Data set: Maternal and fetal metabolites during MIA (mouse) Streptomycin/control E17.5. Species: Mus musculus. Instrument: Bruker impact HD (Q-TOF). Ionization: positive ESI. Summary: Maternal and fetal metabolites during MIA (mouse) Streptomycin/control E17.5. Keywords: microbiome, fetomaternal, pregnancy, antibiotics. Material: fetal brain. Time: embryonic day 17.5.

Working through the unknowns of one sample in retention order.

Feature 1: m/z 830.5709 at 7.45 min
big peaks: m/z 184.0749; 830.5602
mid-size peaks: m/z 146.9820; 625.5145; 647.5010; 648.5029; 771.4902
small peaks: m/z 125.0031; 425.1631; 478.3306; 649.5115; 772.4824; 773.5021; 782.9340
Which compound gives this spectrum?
Probably PC 40:8, C48H80NO8P, as [M+H]+. Confidence 0.75.

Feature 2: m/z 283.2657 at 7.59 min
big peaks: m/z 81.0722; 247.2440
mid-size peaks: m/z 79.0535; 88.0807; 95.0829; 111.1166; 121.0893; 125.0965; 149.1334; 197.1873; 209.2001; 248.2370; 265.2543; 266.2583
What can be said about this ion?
Ion formula probably C18H35O2+. Some main peaks are unassigned, so the spectrum may be mixed.

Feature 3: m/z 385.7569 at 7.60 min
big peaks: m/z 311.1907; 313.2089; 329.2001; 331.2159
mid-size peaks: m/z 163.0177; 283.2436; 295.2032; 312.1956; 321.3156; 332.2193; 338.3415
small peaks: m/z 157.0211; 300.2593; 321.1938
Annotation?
Unknown.

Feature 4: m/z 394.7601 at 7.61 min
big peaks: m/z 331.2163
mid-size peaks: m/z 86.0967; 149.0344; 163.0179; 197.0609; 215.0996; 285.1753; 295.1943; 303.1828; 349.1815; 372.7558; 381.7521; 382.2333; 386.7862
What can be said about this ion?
By mass alone: 86.0967 C5H12N+. Commonly read as 86.0967 (leucine or isoleucine immonium), though other structures fit.

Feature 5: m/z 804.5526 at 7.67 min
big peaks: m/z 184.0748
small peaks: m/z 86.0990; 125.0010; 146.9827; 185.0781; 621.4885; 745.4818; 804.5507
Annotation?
Probably PC 38:7, C46H78NO8P, as [M+H]+. A better scan would help confirm this. Confidence 0.81.

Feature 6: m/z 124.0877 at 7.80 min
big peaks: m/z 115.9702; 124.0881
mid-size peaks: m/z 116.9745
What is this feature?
Ion formula probably C6H10N3+. A better scan would help confirm this.

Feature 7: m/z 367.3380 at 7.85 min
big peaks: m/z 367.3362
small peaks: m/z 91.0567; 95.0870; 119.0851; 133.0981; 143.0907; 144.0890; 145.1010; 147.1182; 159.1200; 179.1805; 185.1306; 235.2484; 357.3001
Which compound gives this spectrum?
Ion formula probably C27H43+.

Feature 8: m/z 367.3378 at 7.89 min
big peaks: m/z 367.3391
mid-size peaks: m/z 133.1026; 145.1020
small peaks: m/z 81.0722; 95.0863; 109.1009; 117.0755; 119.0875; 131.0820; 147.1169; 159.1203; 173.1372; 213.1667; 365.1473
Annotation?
Ion formula C27H43+; adduct and structure open.

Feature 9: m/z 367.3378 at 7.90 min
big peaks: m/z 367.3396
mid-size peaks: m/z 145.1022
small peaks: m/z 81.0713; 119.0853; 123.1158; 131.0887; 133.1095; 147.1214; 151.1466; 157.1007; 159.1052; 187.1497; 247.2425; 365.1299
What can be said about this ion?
Ion formula probably C27H43+.

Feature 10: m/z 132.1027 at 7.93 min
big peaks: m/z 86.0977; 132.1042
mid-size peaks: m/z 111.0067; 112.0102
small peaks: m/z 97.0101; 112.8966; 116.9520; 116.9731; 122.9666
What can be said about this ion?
Precursor loses CH2O2 to 86.0977. By mass alone: 86.0977 C5H12N+. Commonly read as 86.0977 (leucine or isoleucine immonium), though other structures fit. Formula candidates: C6H14NO2+ 0.29.

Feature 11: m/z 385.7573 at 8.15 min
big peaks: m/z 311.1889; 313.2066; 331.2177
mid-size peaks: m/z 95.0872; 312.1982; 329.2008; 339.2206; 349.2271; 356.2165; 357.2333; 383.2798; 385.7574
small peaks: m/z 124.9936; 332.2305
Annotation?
By mass alone: 95.0872 C7H11+.

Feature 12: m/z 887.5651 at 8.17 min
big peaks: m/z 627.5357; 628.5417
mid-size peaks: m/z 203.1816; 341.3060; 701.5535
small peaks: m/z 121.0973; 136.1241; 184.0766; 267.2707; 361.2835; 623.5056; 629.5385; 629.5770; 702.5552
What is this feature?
Probably PI 38:4, C47H83O13P, as [M+H]+. Confidence 0.75.
Peak assignments: 203.1816 C15H23+ | 267.2707 C18H35O+ | 341.3060 C21H41O3+ | 627.5357 C41H71O4+

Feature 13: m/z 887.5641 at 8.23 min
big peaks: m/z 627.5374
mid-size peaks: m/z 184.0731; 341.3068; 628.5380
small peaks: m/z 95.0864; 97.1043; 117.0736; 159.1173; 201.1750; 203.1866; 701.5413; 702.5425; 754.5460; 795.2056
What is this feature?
Probably PI 38:4, C47H83O13P, as [M+H]+. Confidence 0.75.
Peak assignments: 95.0864 C7H11+ | 159.1173 C12H15+ | 341.3068 C21H41O3+ | 627.5374 C41H71O4+

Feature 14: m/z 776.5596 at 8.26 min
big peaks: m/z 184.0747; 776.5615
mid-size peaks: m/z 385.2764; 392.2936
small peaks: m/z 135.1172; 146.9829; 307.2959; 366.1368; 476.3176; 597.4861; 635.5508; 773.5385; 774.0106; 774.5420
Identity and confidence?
Ion formula probably C45H79NO7P+. Class: Glycerophospholipids. Confidence 0.75.
Peak assignments: 135.1172 C10H15+ | 184.0747 C5H15NO4P+ | 476.3176 C24H47NO6P+ | 776.5615 C45H79NO7P+ (precursor)

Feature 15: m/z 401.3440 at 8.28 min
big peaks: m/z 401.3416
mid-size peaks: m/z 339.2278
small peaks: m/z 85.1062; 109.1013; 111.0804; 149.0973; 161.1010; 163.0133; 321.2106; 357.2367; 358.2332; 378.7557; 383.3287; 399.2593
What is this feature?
Ion formula C27H45O2+; adduct and structure open. A better scan would help confirm this.

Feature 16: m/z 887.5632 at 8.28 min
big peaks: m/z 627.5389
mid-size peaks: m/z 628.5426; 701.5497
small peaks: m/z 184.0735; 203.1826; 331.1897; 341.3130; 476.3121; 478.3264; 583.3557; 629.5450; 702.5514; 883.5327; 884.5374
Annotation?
Probably PI 38:4, C47H83O13P, as [M+H]+. Confidence 0.75.
Peak assignments: 583.3557 C31H51O10+ | 627.5389 C41H71O4+ | 701.5497 C40H78O7P+

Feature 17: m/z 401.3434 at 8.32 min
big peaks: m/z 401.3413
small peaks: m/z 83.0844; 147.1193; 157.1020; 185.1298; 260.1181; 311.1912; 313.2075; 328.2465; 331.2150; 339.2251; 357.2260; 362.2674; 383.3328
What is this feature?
Ion formula probably C27H45O2+.

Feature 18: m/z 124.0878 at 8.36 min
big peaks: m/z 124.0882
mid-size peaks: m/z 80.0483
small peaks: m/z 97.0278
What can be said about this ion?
Likely formula C6H9N3 ([M+H]+, ion C6H10N3+). A better scan would help confirm this. Confidence 0.88.
Peak assignments: 80.0483 C5H6N+ (loss of CH4N2) | 124.0882 C6H10N3+ (precursor)
Ranked candidates for C6H9N3 [M+H]+: 2,5-dimethylpyrimidin-4-amine, Cc1ncc(C)c(N)n1 (0.10) | 2-amino-4,6-dimethylpyrimidine, Cc1cc(C)nc(N)n1 (0.07) | benzene-1,3,5-triamine, Nc1cc(N)cc(N)c1 (0.03) | none of these (0.80)

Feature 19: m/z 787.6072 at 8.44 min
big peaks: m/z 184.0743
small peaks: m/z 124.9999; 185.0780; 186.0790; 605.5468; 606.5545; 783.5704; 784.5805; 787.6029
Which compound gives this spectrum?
Ion formula C44H85NO8P+; adduct and structure open. Class: Glycerophospholipids. The selected precursor is its M+1 isotope peak. Confidence 0.98.

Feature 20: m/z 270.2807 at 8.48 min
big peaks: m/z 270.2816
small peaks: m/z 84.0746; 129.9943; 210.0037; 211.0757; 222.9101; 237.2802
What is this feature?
Ion formula probably C17H36NO+. A better scan would help confirm this.

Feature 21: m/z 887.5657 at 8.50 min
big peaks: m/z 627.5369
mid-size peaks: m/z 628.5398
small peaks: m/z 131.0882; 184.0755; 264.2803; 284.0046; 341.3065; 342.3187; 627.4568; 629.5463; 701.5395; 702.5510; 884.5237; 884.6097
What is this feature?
Probably PI 38:4, C47H83O13P, as [M+H]+. Confidence 0.75.
Peak assignments: 341.3065 C21H41O3+ | 627.4568 C32H68O9P+ | 627.5369 C41H71O4+

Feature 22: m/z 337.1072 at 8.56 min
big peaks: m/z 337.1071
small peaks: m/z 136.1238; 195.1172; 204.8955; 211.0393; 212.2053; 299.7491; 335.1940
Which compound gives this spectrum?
Ion formula probably C20H17O5+.

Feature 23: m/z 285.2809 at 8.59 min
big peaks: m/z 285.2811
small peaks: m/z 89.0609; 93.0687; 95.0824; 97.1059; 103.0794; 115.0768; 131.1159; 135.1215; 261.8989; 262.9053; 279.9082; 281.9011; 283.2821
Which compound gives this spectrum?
Ion formula probably C18H37O2+. A better scan would help confirm this.

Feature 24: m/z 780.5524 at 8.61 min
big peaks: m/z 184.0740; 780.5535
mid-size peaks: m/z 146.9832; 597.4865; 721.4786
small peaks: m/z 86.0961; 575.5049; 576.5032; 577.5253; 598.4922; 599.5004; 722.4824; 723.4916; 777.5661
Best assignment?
Ion formula probably C42H80NNaO8P+. Confidence 0.62.
Peak assignments: 86.0961 C5H12N+ | 146.9832 C2H5NaO4P+ | 577.5253 C37H69O4+ | 721.4786 C39H71NaO8P+ (loss of C3H9N) | 722.4824 C38H70NNaO8P+ (loss of C4H10) | 723.4916 C39H73NaO8P+ (loss of C3H7N) | 780.5535 C42H80NNaO8P+ (precursor)

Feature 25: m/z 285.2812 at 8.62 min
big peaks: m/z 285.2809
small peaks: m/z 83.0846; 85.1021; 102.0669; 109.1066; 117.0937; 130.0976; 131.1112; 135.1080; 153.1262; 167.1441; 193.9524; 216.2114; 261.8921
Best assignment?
Ion formula probably C18H37O2+. A better scan would help confirm this.

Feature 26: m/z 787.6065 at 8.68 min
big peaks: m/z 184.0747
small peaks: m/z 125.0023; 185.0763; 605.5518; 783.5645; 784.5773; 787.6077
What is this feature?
Ion formula C44H85NO8P+; adduct and structure open. Class: Glycerophospholipids. The selected precursor is its M+1 isotope peak. Confidence 0.98.

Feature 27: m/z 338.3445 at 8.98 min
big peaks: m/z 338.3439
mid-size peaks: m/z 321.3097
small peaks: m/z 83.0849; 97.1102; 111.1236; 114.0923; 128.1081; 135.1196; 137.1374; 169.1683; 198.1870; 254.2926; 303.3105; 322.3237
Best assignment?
Ion formula probably C22H44NO+. A better scan would help confirm this.

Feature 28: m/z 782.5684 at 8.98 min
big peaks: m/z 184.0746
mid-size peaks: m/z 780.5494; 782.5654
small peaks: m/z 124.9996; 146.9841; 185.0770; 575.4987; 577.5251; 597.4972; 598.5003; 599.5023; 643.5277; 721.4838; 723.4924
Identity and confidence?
Ion formula probably C44H81NO8P+. Class: Glycerophospholipids. Confidence 0.70.
Peak assignments: 124.9996 C2H6O4P+ | 146.9841 C4H4O4P+ | 184.0746 C5H15NO4P+ | 723.4924 C41H72O8P+ (loss of C3H9N) | 782.5654 C44H81NO8P+ (precursor)

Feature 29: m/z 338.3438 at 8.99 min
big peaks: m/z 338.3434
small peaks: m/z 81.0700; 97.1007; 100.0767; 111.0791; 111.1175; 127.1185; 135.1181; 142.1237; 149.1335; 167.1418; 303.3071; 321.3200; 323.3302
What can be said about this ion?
Ion formula probably C22H44NO+. Confidence 0.87.
Peak assignments: 81.0700 C6H9+ | 97.1007 C7H13+ | 100.0767 C5H10NO+ | 111.1175 C8H15+ | 135.1181 C10H15+ | 142.1237 C8H16NO+ | 149.1335 C11H17+ | 303.3071 C22H39+ (loss of H2O + NH3) | 338.3434 C22H44NO+ (precursor)
